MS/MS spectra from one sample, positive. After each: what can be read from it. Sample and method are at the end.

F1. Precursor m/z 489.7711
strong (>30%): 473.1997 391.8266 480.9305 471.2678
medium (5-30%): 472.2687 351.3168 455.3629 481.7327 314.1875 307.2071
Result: Reads as inorganic or metal-containing ion. A better scan would help confirm this. (p = 0.78). RT = 137 s

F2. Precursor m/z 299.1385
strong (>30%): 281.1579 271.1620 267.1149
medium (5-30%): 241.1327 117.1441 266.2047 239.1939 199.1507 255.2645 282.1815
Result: Ion formula probably C17H19N2O3+. A better scan would help confirm this. Much of the strong signal is not assigned to this ion. RT = 141 s

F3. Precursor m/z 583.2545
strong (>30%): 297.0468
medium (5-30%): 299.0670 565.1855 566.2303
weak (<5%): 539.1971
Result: Ion formula probably C33H35N4O6+. A better scan would help confirm this. RT = 148 s

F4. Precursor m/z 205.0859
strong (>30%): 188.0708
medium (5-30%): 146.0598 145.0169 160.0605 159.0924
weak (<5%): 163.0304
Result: Ion formula probably C12H13O3+. A better scan would help confirm this. Much of the strong signal is not assigned to this ion. RT = 149 s

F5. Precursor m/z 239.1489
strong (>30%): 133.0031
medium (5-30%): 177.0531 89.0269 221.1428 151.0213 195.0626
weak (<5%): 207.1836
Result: Composition C10H23O6+; not identified further. A better scan would help confirm this. Much of the strong signal is not assigned to this ion. RT = 151 s

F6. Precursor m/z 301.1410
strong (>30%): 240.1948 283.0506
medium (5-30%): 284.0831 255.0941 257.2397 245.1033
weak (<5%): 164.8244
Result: Ion formula probably C16H22NaO4+. A better scan would help confirm this. Much of the strong signal is not assigned to this ion. RT = 156 s

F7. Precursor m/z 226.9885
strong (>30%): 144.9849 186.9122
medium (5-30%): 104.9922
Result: Reads as inorganic or metal-containing ion. (p = 0.80). RT = 162 s

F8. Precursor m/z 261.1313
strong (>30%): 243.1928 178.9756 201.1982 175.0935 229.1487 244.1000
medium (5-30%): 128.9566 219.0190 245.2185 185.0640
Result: Unknown. RT = 164 s

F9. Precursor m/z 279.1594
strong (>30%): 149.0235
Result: C16H23O4+; most likely C16H22O4 as [M+H]+. No structure assigned. Likely class: Benzene and substituted derivatives. (p = 0.97). RT = 166 s.
Peaks:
  149.0235: C8H5O3+
Possible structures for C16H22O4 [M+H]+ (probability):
  Dibutyl phthalate, CCCCOC(=O)c1ccccc1C(=O)OCCCC 0.30
  Diisobutyl phthalate, CC(C)COC(=O)c1ccccc1C(=O)OCC(C)C 0.11
  MEHP, CCCCC(CC)COC(=O)c1ccccc1C(=O)O 0.07
  Octyl hydrogen phthalate, CCCCCCCCOC(=O)c1ccccc1C(=O)O 0.05
  none of these 0.47

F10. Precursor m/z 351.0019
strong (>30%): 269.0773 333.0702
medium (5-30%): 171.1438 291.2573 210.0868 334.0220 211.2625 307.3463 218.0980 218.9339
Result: Probably not a sample metabolite as such: salt cluster ion, C8H12O8Na5+. A better scan would help confirm this. (p = 0.93). RT = 169 s

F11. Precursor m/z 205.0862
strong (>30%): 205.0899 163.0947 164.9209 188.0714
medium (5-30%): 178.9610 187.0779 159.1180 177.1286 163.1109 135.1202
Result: Reads as inorganic or metal-containing ion. A better scan would help confirm this. (p = 0.78). RT = 174 s

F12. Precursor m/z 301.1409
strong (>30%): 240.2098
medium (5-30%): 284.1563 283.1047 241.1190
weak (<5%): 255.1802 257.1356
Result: Composition C16H22NaO4+; not identified further. This ion alone may not settle the call. Much of the strong signal is not assigned to this ion. RT = 177 s

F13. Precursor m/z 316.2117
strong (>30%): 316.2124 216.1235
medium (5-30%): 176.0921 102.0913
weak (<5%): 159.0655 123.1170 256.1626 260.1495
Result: [M+H]+ of C16H29NO5; best candidate, uncertain: COC(=O)CCC(=O)OCCN1C(C)(C)CC(O)CC1(C)C. (p = 0.64). RT = 187 s.
Peaks:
  316.2124: C16H30NO5+ precursor
  260.1495: C12H22NO5+ (C4H8 lost)
  216.1235: C10H18NO4+
  176.0921: C7H14NO4+
  159.0655: C7H11O4+
  123.1170: C9H15+
  102.0913: C5H12NO+
Possible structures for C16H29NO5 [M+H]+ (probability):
  COC(=O)CCC(=O)OCCN1C(C)(C)CC(O)CC1(C)C 0.64
  C=C(CC(=O)OC)OOCCN1C(C)(C)CC(O)CC1(C)C 0.06
  COC(=O)CCC(=O)OCCN1C(C)(C)CCC(O)C1(C)C 0.03
  none of these 0.27

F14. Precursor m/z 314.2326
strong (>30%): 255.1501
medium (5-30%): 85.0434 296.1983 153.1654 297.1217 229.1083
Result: Ion formula probably C17H32NO4+. A better scan would help confirm this. Much of the strong signal is not assigned to this ion. RT = 196 s

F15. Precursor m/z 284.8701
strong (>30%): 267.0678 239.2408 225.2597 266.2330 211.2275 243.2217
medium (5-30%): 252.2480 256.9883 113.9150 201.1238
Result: Reads as inorganic or metal-containing ion. A better scan would help confirm this. (p = 0.78). RT = 199 s

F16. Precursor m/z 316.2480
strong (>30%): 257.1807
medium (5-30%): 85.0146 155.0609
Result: Ion formula probably C17H34NO4+. Much of the strong signal is not assigned to this ion. RT = 202 s

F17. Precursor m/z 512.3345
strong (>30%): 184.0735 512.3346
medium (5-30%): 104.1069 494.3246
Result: A weak lead: LPC 16:0;O, C24H50NO8P, [M+H]+. (p = 0.99). RT = 213 s.
Peaks:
  512.3346: C24H51NO8P+ precursor
  494.3246: C24H49NO7P+ (H2O lost)
  184.0735: C5H15NO4P+
  104.1069: C5H14NO+

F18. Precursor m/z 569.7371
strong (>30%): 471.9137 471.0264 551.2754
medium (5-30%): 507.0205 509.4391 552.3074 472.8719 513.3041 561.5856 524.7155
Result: Reads as inorganic or metal-containing ion. A better scan would help confirm this. (p = 0.76). RT = 215 s

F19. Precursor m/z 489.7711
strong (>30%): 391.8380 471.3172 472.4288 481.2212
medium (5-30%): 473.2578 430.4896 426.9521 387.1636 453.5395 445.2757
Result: Reads as inorganic or metal-containing ion. A better scan would help confirm this. (p = 0.78). RT = 224 s

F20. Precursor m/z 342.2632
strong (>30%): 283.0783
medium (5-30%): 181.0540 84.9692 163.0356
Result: Ion formula probably C19H36NO4+. A better scan would help confirm this. Much of the strong signal is not assigned to this ion. RT = 225 s

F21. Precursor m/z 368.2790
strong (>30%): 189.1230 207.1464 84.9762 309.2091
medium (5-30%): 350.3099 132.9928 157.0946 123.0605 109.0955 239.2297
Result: Ion formula probably C21H38NO4+. A better scan would help confirm this. Much of the strong signal is not assigned to this ion. RT = 258 s

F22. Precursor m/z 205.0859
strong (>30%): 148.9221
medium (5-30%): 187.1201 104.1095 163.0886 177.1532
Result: Ion formula probably C12H13O3+. A better scan would help confirm this. Much of the strong signal is not assigned to this ion. RT = 260 s

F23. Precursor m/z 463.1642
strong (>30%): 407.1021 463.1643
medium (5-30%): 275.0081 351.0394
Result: Ranked ion formulas (unconfirmed): C20H33O8P2+ (score 0.32, explains 95%). Neutral losses: C4H8 to 407.1021. RT = 262 s

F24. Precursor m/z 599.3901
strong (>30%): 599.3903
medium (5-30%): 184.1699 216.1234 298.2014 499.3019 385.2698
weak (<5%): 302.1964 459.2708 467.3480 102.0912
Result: Ranked ion formulas (unconfirmed): C31H55N2O9+ (score 0.38, explains 100%). Fragments with one fitting formula: 102.0912 C5H12NO+. RT = 271 s

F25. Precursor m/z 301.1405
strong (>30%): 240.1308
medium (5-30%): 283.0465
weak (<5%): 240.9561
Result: Composition C16H22NaO4+; not identified further. This ion alone may not settle the call. Much of the strong signal is not assigned to this ion. RT = 274 s

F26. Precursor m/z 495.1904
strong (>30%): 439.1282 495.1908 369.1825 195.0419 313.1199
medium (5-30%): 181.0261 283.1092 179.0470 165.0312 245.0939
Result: Ranked ion formulas (unconfirmed): C21H37O9P2+ (score 0.84, explains 98%). Top candidate: [M+H]+ of C21H36O9P2. Assuming C21H37O9P2+: main product ions: 439.1282 C17H29O9P2+, 369.1825 C19H30O5P+, 313.1199 C15H22O5P+, 283.1092 C14H20O4P+, 245.0939 C11H18O4P+, 195.0419 C6H12O5P+, 181.0261 C5H10O5P+, 179.0470 C6H12O4P+, 165.0312 C5H10O4P+. Neutral losses: C4H8 to 439.1282. RT = 275 s

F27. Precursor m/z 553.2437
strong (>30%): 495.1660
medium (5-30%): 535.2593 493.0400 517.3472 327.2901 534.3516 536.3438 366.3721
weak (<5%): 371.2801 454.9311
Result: Ion formula probably C32H33N4O5+. (p = 0.58). RT = 278 s.
Peaks:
  495.1660: C28H23N4O5+ (C4H10 lost)

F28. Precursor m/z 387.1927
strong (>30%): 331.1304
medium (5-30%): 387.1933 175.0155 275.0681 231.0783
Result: Ion formula probably C22H23N6O+. Possibly formed in the source. (p = 0.72). RT = 280 s.
Peaks:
  387.1933: C22H23N6O+ precursor
  331.1304: C18H15N6O+ (C4H8 lost)

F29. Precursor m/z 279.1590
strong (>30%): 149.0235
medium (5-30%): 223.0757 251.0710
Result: C16H23O4+; most likely C16H22O4 as [M+H]+. No structure assigned. Likely class: Benzene and substituted derivatives. (p = 0.75). RT = 283 s.
Peaks:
  149.0235: C8H5O3+
Possible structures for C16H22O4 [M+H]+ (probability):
  Diisobutyl phthalate, CC(C)COC(=O)c1ccccc1C(=O)OCC(C)C 0.29
  Dibutyl phthalate, CCCCOC(=O)c1ccccc1C(=O)OCCCC 0.05
  MEHP, CCCCC(CC)COC(=O)c1ccccc1C(=O)O 0.03
  none of these 0.63

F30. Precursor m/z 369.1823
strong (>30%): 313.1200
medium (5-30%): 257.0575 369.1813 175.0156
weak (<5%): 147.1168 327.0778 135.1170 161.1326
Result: Ranked ion formulas (unconfirmed): C19H30O5P+ (score 0.44, explains 75%). Neutral losses: C4H8 to 313.1200. RT = 295 s

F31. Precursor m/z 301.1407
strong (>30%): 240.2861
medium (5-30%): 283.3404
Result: Composition C16H22NaO4+; not identified further. This ion alone may not settle the call. Much of the strong signal is not assigned to this ion. RT = 300 s

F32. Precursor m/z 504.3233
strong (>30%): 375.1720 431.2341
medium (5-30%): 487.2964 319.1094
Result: Ion formula probably C29H47NO4P+. (p = 0.59). RT = 304 s.
Peaks:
  487.2964: C29H44O4P+ (NH3 lost)
  431.2341: C25H36O4P+ (C4H11N lost)
  375.1720: C21H28O4P+
  319.1094: C17H20O4P+
Possible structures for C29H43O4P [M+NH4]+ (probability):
  CC(C)(C)c1cc2c(c(C(C)(C)C)c1)OP(=O)(O)Oc1c(cc(C(C)(C)C)cc1C(C)(C)C)C2 0.47
  none of these 0.53

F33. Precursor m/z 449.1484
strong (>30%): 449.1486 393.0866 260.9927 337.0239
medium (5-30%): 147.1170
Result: Ranked ion formulas (unconfirmed): C20H25N4O6S+ (score 0.60, explains 78%); C19H31O8P2+ (score 0.32, explains 82%). Top candidate: [M+H]+ of C20H24N4O6S. Assuming C20H25N4O6S+: fragments: 393.0866 C16H17N4O6S+, 337.0239 C12H9N4O6S+, 260.9927 C6H5N4O6S+, 147.1170 C11H15+. Neutral losses: C4H8 to 393.0866. RT = 306 s

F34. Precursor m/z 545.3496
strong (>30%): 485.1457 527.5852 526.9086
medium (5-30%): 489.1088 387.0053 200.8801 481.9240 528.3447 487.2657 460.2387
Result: Ion formula probably C31H50N2O4P+. This ion alone may not settle the call. Much of the strong signal is not assigned to this ion. RT = 308 s

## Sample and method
Species: Homo sapiens
Mass spectrometer: LTQ Velos ETD
This injection: material: blood plasma; clinical group: undiagnosed disease network participant (proband or relative); method: LC-MS/MS lipidomics positive mode
Dataset: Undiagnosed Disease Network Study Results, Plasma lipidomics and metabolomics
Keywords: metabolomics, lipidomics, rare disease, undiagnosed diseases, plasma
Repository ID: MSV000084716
